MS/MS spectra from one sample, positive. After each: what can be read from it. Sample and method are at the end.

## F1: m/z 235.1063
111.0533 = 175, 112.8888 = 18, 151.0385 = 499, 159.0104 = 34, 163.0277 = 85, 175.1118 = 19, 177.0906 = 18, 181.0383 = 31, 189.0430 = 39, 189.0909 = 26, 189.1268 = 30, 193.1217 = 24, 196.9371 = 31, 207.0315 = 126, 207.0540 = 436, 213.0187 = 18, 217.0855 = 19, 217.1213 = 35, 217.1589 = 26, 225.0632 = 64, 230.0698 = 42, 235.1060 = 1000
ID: Ion formula probably C12H15N2O3+. This scan alone may not settle the call. RT = 60 s

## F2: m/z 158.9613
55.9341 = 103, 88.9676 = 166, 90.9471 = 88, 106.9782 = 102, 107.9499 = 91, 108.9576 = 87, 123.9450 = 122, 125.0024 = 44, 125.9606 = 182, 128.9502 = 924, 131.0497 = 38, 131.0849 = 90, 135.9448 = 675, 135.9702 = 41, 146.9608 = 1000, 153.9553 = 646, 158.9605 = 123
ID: Likely inorganic or metal-containing ion. Estimated probability 0.80. RT = 45 s

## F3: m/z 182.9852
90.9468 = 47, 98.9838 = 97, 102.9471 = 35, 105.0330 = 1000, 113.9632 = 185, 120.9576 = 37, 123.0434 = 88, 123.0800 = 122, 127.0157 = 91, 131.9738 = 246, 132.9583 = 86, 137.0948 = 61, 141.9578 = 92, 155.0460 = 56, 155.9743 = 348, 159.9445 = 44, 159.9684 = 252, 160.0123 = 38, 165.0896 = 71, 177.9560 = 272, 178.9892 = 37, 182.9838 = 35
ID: Likely inorganic or metal-containing ion. Estimated probability 0.80. RT = 55 s

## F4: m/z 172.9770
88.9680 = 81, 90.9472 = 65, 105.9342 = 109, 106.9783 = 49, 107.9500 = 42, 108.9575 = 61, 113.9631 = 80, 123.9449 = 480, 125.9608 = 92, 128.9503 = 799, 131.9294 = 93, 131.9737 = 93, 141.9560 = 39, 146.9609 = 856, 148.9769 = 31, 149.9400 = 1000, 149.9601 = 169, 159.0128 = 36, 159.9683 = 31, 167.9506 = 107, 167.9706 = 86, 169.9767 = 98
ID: Likely inorganic or metal-containing ion. Estimated probability 0.80. RT = 38 s

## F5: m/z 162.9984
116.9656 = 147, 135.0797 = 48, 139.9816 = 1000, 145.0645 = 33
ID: Likely inorganic or metal-containing ion. Estimated probability 0.80. RT = 86 s

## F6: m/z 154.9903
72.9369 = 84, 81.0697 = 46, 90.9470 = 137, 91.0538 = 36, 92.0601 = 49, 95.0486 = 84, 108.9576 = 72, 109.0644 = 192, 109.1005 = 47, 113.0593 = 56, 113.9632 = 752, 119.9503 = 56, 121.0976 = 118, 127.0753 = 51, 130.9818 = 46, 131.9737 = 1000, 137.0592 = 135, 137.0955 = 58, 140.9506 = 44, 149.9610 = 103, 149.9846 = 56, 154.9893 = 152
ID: Likely inorganic or metal-containing ion. Estimated probability 0.80. RT = 67 s

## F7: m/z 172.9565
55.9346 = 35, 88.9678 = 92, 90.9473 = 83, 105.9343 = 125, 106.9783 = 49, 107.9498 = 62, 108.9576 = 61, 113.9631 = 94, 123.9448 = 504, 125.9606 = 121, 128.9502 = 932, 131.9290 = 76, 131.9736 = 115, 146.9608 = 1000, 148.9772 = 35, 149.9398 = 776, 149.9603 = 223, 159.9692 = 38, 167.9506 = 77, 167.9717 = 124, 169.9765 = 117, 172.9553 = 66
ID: Likely inorganic or metal-containing ion. Estimated probability 0.80. RT = 38 s

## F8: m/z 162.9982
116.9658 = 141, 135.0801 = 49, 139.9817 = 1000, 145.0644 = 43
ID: Likely inorganic or metal-containing ion. Estimated probability 0.80. RT = 65 s

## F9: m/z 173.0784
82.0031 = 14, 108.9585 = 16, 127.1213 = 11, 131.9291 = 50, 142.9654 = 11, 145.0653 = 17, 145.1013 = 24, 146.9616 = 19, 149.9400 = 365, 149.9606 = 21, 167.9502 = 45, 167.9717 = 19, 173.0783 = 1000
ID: Ion formula probably C6H14NaO4+. RT = 64 s

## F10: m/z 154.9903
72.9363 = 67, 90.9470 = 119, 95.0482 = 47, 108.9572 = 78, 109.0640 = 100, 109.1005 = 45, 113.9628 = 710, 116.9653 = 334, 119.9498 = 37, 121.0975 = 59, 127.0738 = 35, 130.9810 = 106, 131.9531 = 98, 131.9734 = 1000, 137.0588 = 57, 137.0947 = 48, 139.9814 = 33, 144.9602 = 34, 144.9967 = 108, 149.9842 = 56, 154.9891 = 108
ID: Likely inorganic or metal-containing ion. Estimated probability 0.80. RT = 41 s

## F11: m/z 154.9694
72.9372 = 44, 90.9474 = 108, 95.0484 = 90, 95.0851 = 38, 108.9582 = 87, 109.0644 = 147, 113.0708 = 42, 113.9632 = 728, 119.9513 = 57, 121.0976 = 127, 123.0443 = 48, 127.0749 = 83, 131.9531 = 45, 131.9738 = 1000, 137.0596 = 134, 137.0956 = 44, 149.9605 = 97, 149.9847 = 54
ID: Likely inorganic or metal-containing ion. Estimated probability 0.80. RT = 69 s

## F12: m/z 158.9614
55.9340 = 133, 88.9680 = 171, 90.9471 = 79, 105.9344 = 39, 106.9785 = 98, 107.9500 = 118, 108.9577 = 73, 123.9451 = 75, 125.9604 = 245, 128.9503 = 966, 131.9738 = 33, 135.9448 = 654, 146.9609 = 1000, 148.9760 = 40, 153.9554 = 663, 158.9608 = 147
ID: Likely inorganic or metal-containing ion. Estimated probability 0.80. RT = 74 s

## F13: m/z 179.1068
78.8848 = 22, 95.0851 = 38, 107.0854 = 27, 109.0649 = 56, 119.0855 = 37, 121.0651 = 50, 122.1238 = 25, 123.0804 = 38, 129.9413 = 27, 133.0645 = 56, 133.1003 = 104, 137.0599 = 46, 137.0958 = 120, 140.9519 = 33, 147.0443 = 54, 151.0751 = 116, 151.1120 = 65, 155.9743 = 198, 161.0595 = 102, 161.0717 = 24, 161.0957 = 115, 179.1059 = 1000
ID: Ion formula C11H15O2+; adduct and structure open. Estimated probability 1.00. RT = 58 s.
Fragment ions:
- 95.0851 C7H11+
- 107.0854 C8H11+
- 109.0649 C7H9O+
- 119.0855 C9H11+
- 121.0651 C8H9O+
- 123.0804 C8H11O+
- 133.0645 C9H9O+
- 133.1003 C10H13+
- 137.0599 C8H9O2+
- 137.0958 C9H13O+
- 151.0751 C9H11O2+
- 151.1120 C10H15O+
- 161.0957 C11H13O+
- 179.1059 C11H15O2+ precursor

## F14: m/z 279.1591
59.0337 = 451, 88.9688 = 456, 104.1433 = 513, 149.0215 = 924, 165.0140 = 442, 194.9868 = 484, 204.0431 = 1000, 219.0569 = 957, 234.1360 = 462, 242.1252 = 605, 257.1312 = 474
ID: Ion formula C16H23O4+; adduct and structure open. This scan alone may not settle the call. RT = 53 s

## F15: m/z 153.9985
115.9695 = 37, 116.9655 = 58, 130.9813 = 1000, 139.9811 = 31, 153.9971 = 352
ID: Likely inorganic or metal-containing ion. Estimated probability 0.80. RT = 43 s

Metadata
Instrument: LTQ Orbitrap Elite
Run type: blank
Study: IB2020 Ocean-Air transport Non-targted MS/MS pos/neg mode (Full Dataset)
